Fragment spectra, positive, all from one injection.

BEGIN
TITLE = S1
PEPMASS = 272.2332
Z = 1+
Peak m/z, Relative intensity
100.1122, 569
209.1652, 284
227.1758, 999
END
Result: Low-mass fragments fit 100.1122 C6H14N+. RT = 2.9 min

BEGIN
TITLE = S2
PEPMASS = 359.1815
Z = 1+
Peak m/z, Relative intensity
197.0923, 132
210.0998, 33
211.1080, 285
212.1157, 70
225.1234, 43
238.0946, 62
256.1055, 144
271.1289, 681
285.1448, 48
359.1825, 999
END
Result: No confident match or formula. RT = 2.9 min

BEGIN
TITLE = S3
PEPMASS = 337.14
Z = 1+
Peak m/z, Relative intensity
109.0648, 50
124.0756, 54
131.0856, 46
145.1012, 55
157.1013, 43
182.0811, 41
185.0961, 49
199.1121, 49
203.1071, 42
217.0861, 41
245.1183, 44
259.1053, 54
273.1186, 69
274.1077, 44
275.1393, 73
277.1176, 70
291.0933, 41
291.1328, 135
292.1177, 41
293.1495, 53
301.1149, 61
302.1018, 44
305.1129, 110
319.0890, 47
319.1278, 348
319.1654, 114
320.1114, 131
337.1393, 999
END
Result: Low-mass fragments fit 157.1013 C12H13+, 145.1012 C11H13+, 131.0856 C10H11+, 124.0756 C7H10NO+, 109.0648 C7H9O+. RT = 2.9 min

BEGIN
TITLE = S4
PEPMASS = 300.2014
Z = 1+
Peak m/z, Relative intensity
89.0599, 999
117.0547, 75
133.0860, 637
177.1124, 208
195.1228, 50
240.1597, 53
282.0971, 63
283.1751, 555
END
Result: Low-mass fragments fit 89.0599 C4H9O2+. Commonly read as 89.0599 (polyethylene glycol unit), though other structures fit. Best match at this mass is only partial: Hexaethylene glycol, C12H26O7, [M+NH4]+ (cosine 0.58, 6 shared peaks). RT = 2.9 min

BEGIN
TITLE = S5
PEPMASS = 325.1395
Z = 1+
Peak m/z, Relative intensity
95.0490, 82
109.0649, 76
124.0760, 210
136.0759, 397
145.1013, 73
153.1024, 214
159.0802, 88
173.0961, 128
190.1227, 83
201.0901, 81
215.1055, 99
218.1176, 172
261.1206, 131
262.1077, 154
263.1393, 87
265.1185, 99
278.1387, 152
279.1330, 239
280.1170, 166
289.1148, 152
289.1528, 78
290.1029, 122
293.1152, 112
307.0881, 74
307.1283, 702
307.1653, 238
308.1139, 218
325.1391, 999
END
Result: Low-mass fragments fit 159.0802 C11H11O+, 153.1024 C8H13N2O+, 145.1013 C11H13+, 136.0759 C8H10NO+, 124.0760 C7H10NO+, 109.0649 C7H9O+, 95.0490 C6H7O+. Commonly read as 136.0759 (tyrosine immonium), though other structures fit. RT = 2.9 min

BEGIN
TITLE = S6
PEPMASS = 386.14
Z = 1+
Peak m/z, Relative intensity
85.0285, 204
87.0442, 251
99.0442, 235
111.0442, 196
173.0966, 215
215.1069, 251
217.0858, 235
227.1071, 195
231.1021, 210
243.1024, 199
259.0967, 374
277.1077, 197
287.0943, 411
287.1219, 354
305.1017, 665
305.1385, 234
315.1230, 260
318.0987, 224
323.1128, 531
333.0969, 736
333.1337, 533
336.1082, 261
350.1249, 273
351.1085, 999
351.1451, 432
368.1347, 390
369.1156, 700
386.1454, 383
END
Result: Low-mass fragments fit 111.0442 C6H7O2+, 99.0442 C5H7O2+, 87.0442 C4H7O2+, 85.0285 C4H5O2+. RT = 3.0 min

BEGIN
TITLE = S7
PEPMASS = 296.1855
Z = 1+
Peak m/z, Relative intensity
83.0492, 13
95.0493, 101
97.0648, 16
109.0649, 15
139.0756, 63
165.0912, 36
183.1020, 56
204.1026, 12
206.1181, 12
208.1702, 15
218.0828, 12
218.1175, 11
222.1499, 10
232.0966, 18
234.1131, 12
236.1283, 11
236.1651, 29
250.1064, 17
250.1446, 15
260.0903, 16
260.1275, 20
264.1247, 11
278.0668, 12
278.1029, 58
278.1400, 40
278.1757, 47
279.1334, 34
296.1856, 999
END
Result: Low-mass fragments fit 165.0912 C10H13O2+, 139.0756 C8H11O2+, 109.0649 C7H9O+, 97.0648 C6H9O+, 95.0493 C6H7O+, 83.0492 C5H7O+. RT = 3.0 min

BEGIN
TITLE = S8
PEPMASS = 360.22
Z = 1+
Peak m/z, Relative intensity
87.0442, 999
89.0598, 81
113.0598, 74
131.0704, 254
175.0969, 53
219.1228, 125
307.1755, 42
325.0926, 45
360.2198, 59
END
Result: Low-mass fragments fit 131.0704 C6H11O3+, 113.0598 C6H9O2+, 89.0598 C4H9O2+, 87.0442 C4H7O2+. RT = 3.0 min

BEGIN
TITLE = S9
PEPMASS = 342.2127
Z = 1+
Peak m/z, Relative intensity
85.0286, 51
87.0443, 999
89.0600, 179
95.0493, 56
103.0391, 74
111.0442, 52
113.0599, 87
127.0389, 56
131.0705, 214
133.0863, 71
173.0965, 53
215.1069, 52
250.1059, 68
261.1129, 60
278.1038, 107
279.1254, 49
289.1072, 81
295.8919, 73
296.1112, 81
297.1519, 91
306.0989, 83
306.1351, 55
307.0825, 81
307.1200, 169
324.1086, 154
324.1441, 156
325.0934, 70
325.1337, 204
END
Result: Low-mass fragments fit 133.0863 C6H13O3+, 131.0705 C6H11O3+, 127.0389 C6H7O3+, 113.0599 C6H9O2+, 111.0442 C6H7O2+, 103.0391 C4H7O3+, 95.0493 C6H7O+, 89.0600 C4H9O2+, 87.0443 C4H7O2+, 85.0286 C4H5O2+. Commonly read as 89.0600 (polyethylene glycol unit), though other structures fit. RT = 3.0 min

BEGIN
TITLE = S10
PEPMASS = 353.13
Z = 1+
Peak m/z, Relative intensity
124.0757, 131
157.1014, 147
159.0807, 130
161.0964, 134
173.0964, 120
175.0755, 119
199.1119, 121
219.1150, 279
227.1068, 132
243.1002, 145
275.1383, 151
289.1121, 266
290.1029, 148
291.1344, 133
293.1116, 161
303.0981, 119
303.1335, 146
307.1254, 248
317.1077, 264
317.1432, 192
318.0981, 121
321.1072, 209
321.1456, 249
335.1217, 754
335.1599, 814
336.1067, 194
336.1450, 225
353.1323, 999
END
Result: Reads as calcium adduct ion (CaC16H26N2O2Cl+). Estimated probability 0.68. RT = 3.0 min

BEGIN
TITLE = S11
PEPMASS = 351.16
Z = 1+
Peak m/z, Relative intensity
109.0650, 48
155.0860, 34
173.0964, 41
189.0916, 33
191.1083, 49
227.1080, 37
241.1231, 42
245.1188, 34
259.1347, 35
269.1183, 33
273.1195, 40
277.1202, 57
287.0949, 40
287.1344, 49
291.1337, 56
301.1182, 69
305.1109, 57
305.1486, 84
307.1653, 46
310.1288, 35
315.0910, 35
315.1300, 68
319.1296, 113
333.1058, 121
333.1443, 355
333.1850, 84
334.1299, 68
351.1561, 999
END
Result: Reads as calcium adduct ion (CaC16H27N2O4+). Estimated probability 0.59. RT = 3.0 min

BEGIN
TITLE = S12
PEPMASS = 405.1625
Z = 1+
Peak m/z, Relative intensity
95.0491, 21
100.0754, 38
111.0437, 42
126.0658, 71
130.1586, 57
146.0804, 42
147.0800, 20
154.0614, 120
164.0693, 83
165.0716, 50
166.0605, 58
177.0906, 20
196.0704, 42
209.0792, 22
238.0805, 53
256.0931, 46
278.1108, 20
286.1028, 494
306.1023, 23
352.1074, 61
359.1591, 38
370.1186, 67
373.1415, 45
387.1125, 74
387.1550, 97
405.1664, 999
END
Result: Low-mass fragments fit 154.0614 C6H8N3O2+, 130.1586 C8H20N+, 126.0658 C5H8N3O+, 111.0437 C6H7O2+, 100.0754 C5H10NO+. RT = 3.0 min

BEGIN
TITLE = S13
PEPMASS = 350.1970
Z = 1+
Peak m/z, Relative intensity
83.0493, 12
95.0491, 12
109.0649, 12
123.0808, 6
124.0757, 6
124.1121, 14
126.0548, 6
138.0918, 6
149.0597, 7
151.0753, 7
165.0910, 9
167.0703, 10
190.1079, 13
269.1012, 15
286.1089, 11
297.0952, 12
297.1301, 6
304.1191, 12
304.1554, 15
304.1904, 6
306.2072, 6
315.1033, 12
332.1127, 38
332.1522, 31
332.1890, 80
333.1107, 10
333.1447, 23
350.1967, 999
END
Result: Low-mass fragments fit 138.0918 C8H12NO+, 126.0548 C6H8NO2+, 124.1121 C8H14N+, 124.0757 C7H10NO+, 123.0808 C8H11O+, 109.0649 C7H9O+, 95.0491 C6H7O+, 83.0493 C5H7O+. RT = 3.0 min

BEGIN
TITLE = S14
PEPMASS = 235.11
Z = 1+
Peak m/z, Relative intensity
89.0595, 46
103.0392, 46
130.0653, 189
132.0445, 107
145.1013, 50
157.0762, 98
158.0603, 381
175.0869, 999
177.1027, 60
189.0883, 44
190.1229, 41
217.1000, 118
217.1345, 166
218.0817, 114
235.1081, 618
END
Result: Low-mass fragments fit 157.0762 C10H9N2+. RT = 3.0 min

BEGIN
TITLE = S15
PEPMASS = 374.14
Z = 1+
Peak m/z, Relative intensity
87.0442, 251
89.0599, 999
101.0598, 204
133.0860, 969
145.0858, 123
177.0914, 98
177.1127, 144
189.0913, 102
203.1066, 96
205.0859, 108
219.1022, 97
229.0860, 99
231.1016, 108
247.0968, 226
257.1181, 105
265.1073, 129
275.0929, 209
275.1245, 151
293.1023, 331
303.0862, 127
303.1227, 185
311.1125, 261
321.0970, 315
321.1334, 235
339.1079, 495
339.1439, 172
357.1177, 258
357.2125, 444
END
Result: Reads as calcium adduct ion (CaC16H29NO4Cl+). A better scan would help confirm this. Estimated probability 0.61. RT = 3.0 min

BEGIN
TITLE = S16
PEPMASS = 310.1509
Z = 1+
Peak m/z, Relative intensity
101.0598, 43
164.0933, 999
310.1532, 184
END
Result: Low-mass fragments fit 164.0933 C7H10N5+. RT = 3.1 min

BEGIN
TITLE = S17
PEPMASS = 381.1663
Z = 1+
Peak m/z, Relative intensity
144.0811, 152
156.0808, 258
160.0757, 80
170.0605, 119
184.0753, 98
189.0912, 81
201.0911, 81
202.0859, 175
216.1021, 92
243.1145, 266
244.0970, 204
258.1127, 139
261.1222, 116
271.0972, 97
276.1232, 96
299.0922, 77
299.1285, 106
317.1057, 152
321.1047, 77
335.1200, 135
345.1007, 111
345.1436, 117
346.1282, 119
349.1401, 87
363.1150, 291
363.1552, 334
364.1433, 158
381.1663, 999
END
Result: Low-mass fragments fit 156.0808 C11H10N+, 144.0811 C10H10N+. RT = 3.1 min

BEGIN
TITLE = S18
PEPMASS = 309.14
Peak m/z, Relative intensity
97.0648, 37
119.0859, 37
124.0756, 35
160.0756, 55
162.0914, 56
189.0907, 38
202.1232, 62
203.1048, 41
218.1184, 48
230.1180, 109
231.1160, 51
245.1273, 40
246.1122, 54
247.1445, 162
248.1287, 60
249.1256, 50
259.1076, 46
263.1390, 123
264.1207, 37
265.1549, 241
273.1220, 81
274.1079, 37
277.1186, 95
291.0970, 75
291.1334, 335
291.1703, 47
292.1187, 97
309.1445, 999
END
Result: Likely metal adduct ion. Estimated probability 0.69. RT = 3.1 min

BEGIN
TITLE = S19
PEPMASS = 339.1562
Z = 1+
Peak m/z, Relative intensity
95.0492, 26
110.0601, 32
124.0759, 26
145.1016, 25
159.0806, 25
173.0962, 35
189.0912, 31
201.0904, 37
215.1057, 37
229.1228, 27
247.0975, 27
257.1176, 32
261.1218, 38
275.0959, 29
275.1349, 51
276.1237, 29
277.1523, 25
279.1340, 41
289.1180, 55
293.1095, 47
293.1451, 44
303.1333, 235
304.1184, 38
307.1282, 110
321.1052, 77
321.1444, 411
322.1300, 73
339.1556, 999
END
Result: Low-mass fragments fit 145.1016 C11H13+, 124.0759 C7H10NO+, 110.0601 C6H8NO+, 95.0492 C6H7O+. RT = 3.1 min

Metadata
Source given for the study: environmental samples
Instrument: Q Exactive
Run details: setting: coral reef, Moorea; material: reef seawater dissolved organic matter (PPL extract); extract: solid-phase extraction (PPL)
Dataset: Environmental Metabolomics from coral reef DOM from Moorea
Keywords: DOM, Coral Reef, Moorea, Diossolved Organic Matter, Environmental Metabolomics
